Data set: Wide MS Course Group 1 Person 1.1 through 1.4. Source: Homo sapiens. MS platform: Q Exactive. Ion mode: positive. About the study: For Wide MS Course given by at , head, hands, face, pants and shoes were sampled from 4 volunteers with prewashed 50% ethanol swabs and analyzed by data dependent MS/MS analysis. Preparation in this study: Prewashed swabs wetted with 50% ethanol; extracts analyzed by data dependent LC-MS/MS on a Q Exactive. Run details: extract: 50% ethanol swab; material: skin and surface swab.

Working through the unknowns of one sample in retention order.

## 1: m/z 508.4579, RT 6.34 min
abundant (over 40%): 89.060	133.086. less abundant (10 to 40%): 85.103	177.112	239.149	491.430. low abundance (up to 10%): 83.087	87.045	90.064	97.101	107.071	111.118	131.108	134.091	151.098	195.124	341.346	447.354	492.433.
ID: Fragments: 491.430 C28H59O6+, 239.149 C10H23O6+, 97.101 C7H13+. Tentatively 2-[2-[2-[2-(2-octadecoxyethoxy)ethoxy]ethoxy]ethoxy]ethanol, CCCCCCCCCCCCCCCCCCOCCOCCOCCOCCOCCO or a related isomer (C28H58O6, [M+NH4]+). Likely class: Organooxygen compounds.
Chance of each structure for C28H58O6 [M+NH4]+: 2-[2-[2-[2-(2-octadecoxyethoxy)ethoxy]ethoxy]ethoxy]ethanol, CCCCCCCCCCCCCCCCCCOCCOCCOCCOCCOCCO: 0.59; none of these: 0.41

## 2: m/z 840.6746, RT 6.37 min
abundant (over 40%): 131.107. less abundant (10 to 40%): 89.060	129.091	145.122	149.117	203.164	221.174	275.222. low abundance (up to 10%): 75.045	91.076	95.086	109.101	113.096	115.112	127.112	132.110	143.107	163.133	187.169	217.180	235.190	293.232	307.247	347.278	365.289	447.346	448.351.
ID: Low-mass fragments fit 163.133 C8H19O3+, 149.117 C7H17O3+, 131.107 C7H15O2+, 129.091 C7H13O2+, 109.101 C8H13+, 89.060 C4H9O2+.

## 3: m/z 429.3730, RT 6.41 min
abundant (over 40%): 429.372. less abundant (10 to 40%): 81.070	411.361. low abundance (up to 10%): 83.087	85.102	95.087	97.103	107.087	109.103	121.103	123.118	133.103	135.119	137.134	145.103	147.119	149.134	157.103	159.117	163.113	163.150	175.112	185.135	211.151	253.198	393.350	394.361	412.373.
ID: Composition C29H49O2+; not identified further. This scan alone may not settle the call.

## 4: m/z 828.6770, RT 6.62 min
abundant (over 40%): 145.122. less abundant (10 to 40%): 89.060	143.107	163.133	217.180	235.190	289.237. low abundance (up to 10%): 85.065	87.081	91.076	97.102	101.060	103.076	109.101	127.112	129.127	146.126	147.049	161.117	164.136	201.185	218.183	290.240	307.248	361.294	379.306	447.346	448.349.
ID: Low-mass fragments fit 163.133 C8H19O3+, 145.122 C8H17O2+, 143.107 C8H15O2+, 127.112 C8H15O+, 109.101 C8H13+, 91.076 C4H11O2+, 89.060 C4H9O2+. Possible markers: 89.060 (polyethylene glycol unit).

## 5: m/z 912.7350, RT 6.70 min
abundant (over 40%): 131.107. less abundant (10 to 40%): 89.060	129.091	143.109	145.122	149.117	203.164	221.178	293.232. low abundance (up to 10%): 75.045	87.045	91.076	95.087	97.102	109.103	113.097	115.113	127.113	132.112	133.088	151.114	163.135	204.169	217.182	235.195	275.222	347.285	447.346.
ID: Low-mass fragments fit 149.117 C7H17O3+, 145.122 C8H17O2+, 131.107 C7H15O2+, 129.091 C7H13O2+, 89.060 C4H9O2+. Possible markers: 89.060 (polyethylene glycol unit).

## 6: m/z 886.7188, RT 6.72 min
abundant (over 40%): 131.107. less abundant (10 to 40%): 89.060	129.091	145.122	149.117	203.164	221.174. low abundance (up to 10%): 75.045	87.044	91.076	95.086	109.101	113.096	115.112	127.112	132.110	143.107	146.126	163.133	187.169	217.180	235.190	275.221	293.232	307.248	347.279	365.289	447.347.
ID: Low-mass fragments fit 163.133 C8H19O3+, 149.117 C7H17O3+, 131.107 C7H15O2+, 129.091 C7H13O2+, 109.101 C8H13+, 89.060 C4H9O2+.

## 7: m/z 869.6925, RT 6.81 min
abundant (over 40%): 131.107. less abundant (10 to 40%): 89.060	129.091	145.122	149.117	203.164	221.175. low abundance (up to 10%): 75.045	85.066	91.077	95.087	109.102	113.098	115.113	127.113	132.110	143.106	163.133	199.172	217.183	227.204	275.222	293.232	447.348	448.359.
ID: Low-mass fragments fit 163.133 C8H19O3+, 149.117 C7H17O3+, 145.122 C8H17O2+, 131.107 C7H15O2+, 129.091 C7H13O2+, 89.060 C4H9O2+. Possible markers: 89.060 (polyethylene glycol unit).

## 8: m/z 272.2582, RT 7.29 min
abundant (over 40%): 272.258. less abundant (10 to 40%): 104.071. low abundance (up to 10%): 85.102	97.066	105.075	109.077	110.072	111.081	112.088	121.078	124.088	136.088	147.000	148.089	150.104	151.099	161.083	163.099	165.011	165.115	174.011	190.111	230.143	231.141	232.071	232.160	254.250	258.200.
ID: Low-mass fragments fit 104.071 C4H10NO2+. Candidate ion formulas, none certain: C16H34NO2+, score 0.66. The first would be C16H33NO2 as [M+H]+.

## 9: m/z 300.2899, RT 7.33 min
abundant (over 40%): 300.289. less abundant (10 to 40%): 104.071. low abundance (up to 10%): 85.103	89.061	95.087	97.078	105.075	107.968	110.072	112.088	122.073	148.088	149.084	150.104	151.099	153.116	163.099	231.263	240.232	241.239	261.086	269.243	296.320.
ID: Main product ions: 240.232 C15H30NO+, 104.071 C4H10NO2+. Tentative composition C18H38NO2+.

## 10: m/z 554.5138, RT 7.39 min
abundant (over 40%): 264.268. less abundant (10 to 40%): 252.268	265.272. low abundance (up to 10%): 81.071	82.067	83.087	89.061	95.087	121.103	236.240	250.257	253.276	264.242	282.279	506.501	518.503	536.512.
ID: Tentative composition C34H68NO4+. The call may need more than this one scan.

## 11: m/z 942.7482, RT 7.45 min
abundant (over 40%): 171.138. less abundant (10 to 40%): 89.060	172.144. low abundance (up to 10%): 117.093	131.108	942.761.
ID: Tentative composition C50H104NO14+.

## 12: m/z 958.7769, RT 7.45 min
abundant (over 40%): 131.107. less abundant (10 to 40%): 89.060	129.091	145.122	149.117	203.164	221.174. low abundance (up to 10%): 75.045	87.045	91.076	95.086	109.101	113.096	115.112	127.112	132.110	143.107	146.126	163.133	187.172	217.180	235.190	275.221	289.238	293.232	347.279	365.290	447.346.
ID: Low-mass fragments fit 163.133 C8H19O3+, 149.117 C7H17O3+, 143.107 C8H15O2+, 131.107 C7H15O2+, 129.091 C7H13O2+, 109.101 C8H13+, 89.060 C4H9O2+.

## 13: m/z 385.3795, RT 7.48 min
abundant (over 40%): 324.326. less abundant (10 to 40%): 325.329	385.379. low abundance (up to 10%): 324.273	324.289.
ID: Likely formula C23H48N2O2 ([M+H]+, ion C23H49N2O2+).
Chance of each structure for C23H48N2O2 [M+H]+: N,N-dimethyl-3-(octadecanoylamino)propan-1-amine oxide, CCCCCCCCCCCCCCCCCC(=O)NCCC[N+](C)(C)[O-]: 0.49; none of these: 0.51

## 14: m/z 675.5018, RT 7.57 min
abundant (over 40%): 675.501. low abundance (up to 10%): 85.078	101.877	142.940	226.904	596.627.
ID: Reads as inorganic or metal-containing ion.

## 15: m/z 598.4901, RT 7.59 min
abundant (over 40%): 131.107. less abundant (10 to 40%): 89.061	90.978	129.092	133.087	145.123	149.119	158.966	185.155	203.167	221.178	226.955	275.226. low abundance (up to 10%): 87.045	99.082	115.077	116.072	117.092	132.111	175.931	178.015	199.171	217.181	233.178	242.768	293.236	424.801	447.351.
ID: Low-mass fragments fit 145.123 C8H17O2+, 131.107 C7H15O2+, 129.092 C7H13O2+.

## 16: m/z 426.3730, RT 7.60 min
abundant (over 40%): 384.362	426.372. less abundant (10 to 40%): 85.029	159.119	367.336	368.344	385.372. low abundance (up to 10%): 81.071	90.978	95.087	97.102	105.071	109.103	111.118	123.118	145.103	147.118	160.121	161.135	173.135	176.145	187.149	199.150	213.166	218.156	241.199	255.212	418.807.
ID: Tentative composition C29H48NO+. This scan alone may not settle the call.

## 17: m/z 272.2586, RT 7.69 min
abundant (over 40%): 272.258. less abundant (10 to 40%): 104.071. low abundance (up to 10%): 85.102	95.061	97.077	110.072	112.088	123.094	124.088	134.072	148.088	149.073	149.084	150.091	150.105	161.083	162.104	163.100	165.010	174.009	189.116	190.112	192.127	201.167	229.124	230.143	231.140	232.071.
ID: Likely formula C16H33NO2 ([M+H]+, ion C16H34NO2+). Likely class: Carboxylic acids and derivatives.
Chance of each structure: 2-(Dodecyldimethylammonio)acetate, CCCCCCCCCCCC[N+](C)(C)CC(=O)[O-] as [M+H]+: 0.43; Dodecyl methacrylate, C=C(C)C(=O)OCCCCCCCCCCCC as [M+NH4]+: 0.10; none of these: 0.47

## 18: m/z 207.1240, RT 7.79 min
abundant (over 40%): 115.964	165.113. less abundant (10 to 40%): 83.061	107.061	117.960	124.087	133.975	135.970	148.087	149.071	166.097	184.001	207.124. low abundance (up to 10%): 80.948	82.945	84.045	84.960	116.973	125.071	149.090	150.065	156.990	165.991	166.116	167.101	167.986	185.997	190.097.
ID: Mass differences fit C2H2O to 165.113. Composition C10H15N4O+; not identified further.

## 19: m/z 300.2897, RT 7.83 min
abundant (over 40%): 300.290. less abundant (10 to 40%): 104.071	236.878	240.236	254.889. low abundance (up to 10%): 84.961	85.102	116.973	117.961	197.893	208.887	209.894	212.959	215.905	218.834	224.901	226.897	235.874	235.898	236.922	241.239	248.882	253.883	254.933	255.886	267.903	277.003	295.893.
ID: Main product ions: 104.071 C4H10NO2+, 85.102 C6H13+. Tentative composition C18H38NO2+.

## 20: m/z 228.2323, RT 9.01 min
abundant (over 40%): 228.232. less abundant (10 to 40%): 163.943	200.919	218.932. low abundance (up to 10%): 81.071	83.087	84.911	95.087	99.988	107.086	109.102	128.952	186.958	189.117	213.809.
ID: Reads as inorganic or metal-containing ion. This scan alone may not settle the call.
